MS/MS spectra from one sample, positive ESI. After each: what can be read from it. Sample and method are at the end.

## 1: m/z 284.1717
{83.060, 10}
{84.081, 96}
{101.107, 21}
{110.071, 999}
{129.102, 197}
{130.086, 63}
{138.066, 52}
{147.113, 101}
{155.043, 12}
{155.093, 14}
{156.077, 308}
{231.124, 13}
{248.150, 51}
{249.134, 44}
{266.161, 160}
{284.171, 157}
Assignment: Mass differences fit H2O to 266.161. Tentatively Histidinyl-Lysine, NCCCCC(NC(=O)C(N)Cc1c[nH]cn1)C(=O)O or a related isomer (C12H21N5O3, [M+H]+). Likely class: Carboxylic acids and derivatives. RT = 31 s.
Structure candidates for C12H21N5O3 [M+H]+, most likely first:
  0.54 Histidinyl-Lysine, NCCCCC(NC(=O)C(N)Cc1c[nH]cn1)C(=O)O
  0.46 other

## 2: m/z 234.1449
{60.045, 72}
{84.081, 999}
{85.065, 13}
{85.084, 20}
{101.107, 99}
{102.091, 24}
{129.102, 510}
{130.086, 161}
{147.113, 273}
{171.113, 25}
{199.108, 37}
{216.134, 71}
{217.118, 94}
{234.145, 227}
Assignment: Likely Seryl-lysine, NCCCCC(NC(=O)C(N)CO)C(=O)O or a close isomer (C9H19N3O4, [M+H]+). Likely class: Carboxylic acids and derivatives. RT = 32 s.
Structure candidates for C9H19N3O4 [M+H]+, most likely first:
  0.78 Seryl-lysine, NCCCCC(NC(=O)C(N)CO)C(=O)O
  0.22 other

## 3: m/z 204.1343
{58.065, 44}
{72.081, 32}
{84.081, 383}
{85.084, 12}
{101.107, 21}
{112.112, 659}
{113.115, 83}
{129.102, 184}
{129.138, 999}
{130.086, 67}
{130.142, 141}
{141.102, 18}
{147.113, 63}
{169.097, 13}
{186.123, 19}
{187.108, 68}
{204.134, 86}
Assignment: Mass differences fit C2H5NO2 to 129.102. Likely GK dipeptide, NCCCCC(NC(=O)CN)C(=O)O or a close isomer (C8H17N3O3, [M+H]+). Likely class: Carboxylic acids and derivatives. RT = 32 s.
Structure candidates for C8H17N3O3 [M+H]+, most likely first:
  0.75 GK dipeptide, NCCCCC(NC(=O)CN)C(=O)O
  0.03 lysylglycine, NCCCCC(N)C(=O)NCC(=O)O
  0.22 other

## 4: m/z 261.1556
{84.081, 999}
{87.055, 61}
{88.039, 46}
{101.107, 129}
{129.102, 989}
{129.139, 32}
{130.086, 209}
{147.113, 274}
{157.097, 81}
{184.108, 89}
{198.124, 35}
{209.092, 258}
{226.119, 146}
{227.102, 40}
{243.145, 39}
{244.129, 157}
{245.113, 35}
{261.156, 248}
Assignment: Mass differences fit NH3 to 244.129, H2O + NH3 to 226.119. Tentatively Asparaginyl-Lysine, NCCCCC(NC(=O)C(N)CC(N)=O)C(=O)O or a related isomer (C10H20N4O4, [M+H]+). Likely class: Carboxylic acids and derivatives. RT = 33 s.
Structure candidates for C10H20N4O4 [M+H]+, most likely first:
  0.64 Asparaginyl-Lysine, NCCCCC(NC(=O)C(N)CC(N)=O)C(=O)O
  0.36 other

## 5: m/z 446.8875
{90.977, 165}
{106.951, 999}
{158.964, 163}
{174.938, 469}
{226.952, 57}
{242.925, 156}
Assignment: Reads as inorganic or metal-containing ion. RT = 34 s

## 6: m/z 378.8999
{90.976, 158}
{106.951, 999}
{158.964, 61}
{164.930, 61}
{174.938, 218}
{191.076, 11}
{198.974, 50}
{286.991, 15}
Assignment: Reads as inorganic or metal-containing ion. RT = 34 s

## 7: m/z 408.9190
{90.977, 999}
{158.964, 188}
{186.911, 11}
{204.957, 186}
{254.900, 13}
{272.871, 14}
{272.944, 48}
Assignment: Reads as inorganic or metal-containing ion. RT = 34 s

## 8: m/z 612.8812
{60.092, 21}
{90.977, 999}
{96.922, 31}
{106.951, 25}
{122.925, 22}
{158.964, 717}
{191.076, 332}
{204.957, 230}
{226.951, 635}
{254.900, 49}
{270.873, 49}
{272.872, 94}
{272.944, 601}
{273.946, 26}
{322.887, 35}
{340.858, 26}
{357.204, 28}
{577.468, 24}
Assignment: Reads as inorganic or metal-containing ion. RT = 34 s

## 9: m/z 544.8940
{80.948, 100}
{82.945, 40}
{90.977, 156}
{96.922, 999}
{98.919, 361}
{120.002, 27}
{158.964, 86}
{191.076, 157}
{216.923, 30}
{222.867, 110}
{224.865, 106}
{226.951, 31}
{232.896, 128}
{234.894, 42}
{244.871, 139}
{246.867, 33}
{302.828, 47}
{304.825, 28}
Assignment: Reads as inorganic or metal-containing ion. RT = 35 s

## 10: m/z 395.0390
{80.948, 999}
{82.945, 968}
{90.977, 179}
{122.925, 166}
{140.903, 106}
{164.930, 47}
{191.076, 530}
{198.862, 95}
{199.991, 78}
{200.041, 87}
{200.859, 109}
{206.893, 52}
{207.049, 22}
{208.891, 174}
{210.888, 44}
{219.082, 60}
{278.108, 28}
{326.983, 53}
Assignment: Reads as inorganic or metal-containing ion. RT = 35 s

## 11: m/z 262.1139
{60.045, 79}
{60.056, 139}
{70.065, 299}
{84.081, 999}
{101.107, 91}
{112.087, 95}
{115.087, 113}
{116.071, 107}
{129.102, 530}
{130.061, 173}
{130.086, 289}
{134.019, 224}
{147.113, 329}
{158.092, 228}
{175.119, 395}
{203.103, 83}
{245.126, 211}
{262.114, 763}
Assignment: No annotation. RT = 36 s

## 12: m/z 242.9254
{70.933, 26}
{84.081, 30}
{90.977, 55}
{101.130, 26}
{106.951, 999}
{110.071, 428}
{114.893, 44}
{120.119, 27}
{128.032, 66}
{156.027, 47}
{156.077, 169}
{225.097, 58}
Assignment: Probably not a sample metabolite as such: salt cluster ion, C3H3O6Na3K+. RT = 36 s

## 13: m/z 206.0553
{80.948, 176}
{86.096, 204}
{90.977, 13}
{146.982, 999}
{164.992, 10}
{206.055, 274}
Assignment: Mass differences fit C3H9N to 146.982. [M+Na]+ of C5H14NO4P, probably Phosphocholine, C[N+](C)(C)CCOP(=O)([O-])O. Likely class: Organic phosphoric acids and derivatives. RT = 37 s.
Structure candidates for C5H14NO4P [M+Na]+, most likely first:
  0.73 Phosphocholine, C[N+](C)(C)CCOP(=O)([O-])O
  0.27 other

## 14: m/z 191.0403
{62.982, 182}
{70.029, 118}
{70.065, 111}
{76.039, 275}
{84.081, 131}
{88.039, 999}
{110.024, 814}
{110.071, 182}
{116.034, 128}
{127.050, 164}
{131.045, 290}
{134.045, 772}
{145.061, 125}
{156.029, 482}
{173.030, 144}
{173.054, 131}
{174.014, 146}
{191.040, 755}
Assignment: Mass differences fit NH3 to 174.014, H2O to 173.030. RT = 38 s

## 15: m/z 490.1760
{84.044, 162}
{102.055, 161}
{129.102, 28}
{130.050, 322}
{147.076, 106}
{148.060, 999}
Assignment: Probably not a sample metabolite as such: magnesium adduct ion, MgC17H30N4O11+. RT = 39 s

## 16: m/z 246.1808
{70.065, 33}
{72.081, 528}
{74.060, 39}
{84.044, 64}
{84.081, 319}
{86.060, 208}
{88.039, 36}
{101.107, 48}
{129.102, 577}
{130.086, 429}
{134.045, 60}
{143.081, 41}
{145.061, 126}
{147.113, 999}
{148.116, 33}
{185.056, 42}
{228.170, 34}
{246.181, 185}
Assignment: Tentatively Valyllysine, CC(C)C(N)C(=O)NC(CCCCN)C(=O)O or a related isomer (C11H23N3O3, [M+H]+). RT = 39 s.
Structure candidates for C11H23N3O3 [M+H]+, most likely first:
  0.60 Valyllysine, CC(C)C(N)C(=O)NC(CCCCN)C(=O)O
  0.40 other

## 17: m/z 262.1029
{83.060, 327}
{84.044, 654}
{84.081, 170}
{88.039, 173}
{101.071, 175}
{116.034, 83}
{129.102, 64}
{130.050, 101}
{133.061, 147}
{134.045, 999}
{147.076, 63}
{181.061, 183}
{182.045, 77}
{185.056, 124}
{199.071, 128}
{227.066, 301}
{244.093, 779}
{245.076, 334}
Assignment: Mass differences fit NH3 to 245.076, H2O to 244.093, H2O + NH3 to 227.066, C5H7NO3 to 133.061. Tentatively Gln-Asp, NC(=O)CCC(N)C(=O)NC(CC(=O)O)C(=O)O or a related isomer (C9H15N3O6, [M+H]+). RT = 39 s.
Structure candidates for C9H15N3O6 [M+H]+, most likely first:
  0.51 Gln-Asp, NC(=O)CCC(N)C(=O)NC(CC(=O)O)C(=O)O
  0.04 aspartylglutamine, NC(=O)CCC(NC(=O)C(N)CC(=O)O)C(=O)O
  0.03 glu-asn, NC(=O)CC(NC(=O)C(N)CCC(=O)O)C(=O)O
  0.42 other

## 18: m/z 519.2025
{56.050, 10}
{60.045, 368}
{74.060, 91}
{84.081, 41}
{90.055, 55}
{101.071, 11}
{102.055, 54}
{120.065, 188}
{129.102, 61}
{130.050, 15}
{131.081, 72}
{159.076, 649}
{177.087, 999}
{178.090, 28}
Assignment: Ranked ion formulas (unconfirmed): C18H35N2O15+ (score 0.44, explains 94%); C31H27N4O4+ (score 0.13, explains 94%). RT = 40 s

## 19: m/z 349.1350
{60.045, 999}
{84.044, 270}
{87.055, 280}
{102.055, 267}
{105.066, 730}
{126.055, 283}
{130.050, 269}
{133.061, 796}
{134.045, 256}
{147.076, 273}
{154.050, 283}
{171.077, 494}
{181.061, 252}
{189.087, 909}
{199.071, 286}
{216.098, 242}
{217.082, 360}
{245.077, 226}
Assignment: Tentatively Ser-Glu-Asn, NC(=O)CC(NC(=O)C(CCC(=O)O)NC(=O)C(N)CO)C(=O)O or a related isomer (C12H20N4O8, [M+H]+). RT = 41 s.
Structure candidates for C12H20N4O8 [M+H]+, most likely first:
  0.56 Ser-Glu-Asn, NC(=O)CC(NC(=O)C(CCC(=O)O)NC(=O)C(N)CO)C(=O)O
  0.44 other

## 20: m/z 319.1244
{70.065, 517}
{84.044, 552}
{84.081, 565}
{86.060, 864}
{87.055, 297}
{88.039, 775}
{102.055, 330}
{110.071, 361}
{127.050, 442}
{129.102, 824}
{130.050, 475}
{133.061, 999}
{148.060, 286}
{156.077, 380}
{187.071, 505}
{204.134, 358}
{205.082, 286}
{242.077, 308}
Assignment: Ion formula probably C11H19N4O7+. RT = 41 s.
Structure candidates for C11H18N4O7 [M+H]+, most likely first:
  0.05 Gly-Glu-Asn, NCC(=O)NC(CCC(=O)O)C(=O)NC(CC(N)=O)C(=O)O
  0.04 Ala-Asp-Asn, CC(N)C(=O)NC(CC(=O)O)C(=O)NC(CC(N)=O)C(=O)O
  0.03 Glu-Gly-Asn, NC(=O)CC(NC(=O)CNC(=O)C(N)CCC(=O)O)C(=O)O
  0.88 other

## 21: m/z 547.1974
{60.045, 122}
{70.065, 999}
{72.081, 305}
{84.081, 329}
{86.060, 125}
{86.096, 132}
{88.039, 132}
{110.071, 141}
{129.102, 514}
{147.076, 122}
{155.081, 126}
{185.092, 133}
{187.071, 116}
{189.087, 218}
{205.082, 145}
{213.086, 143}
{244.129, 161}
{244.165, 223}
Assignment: Ranked ion formulas (unconfirmed): C32H27N4O5+ (score 0.19, explains 96%). RT = 41 s

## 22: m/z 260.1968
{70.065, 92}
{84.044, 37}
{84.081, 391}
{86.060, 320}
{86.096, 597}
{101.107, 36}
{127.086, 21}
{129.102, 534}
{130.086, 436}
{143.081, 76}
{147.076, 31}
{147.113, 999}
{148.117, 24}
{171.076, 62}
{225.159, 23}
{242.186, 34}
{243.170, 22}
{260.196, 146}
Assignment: Ion C12H26N3O3+, likely [M+H]+ of C12H25N3O3; structure open. Likely class: Carboxylic acids and derivatives. RT = 42 s.
Structure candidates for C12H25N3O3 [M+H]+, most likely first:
  0.20 isoleucyl-lysine, CCC(C)C(N)C(=O)NC(CCCCN)C(=O)O
  0.12 leucyllysine, CC(C)CC(N)C(=O)NC(CCCCN)C(=O)O
  0.68 other

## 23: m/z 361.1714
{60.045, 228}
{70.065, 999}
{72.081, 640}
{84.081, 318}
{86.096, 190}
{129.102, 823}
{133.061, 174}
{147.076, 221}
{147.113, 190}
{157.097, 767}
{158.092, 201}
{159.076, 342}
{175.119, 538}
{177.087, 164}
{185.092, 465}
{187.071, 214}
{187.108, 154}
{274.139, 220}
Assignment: Mass differences fit C8H13NO5 to 158.092. Ion C14H25N4O7+, likely [M+H]+ of C14H24N4O7; structure open. Likely class: Polypeptides. RT = 43 s

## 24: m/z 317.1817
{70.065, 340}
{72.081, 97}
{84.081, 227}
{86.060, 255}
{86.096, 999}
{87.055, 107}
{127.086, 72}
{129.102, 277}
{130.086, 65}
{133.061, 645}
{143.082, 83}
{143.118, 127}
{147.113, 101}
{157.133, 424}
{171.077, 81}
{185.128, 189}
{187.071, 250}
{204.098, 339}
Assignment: Tentatively Ile-Ala-Asn, CCC(C)C(N)C(=O)NC(C)C(=O)NC(CC(N)=O)C(=O)O or a related isomer (C13H24N4O5, [M+H]+). Likely class: Polypeptides. RT = 43 s.
Structure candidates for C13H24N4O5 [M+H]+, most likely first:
  0.41 Ile-Ala-Asn, CCC(C)C(N)C(=O)NC(C)C(=O)NC(CC(N)=O)C(=O)O
  0.59 other

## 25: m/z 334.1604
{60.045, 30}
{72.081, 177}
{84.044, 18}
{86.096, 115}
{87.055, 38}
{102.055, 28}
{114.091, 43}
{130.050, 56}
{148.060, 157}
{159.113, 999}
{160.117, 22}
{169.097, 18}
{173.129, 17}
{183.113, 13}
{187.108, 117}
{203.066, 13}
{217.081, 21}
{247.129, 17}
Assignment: Tentatively Ser-Val-Glu, CC(C)C(NC(=O)C(N)CO)C(=O)NC(CCC(=O)O)C(=O)O or a related isomer (C13H23N3O7, [M+H]+). Likely class: Polypeptides. RT = 46 s.
Structure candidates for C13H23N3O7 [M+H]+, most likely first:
  0.55 Ser-Val-Glu, CC(C)C(NC(=O)C(N)CO)C(=O)NC(CCC(=O)O)C(=O)O
  0.03 Val-Ser-Glu, CC(C)C(N)C(=O)NC(CO)C(=O)NC(CCC(=O)O)C(=O)O
  0.42 other

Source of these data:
Study organism: Mammalia
MS platform: Q Exactive
Study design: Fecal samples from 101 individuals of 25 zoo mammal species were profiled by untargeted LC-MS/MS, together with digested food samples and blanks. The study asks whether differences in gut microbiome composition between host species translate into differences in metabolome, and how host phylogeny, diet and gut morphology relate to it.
Material: in vitro digested food
Extract: 50% methanol
Method: LC-MS/MS, Q Exactive, DDA
Project: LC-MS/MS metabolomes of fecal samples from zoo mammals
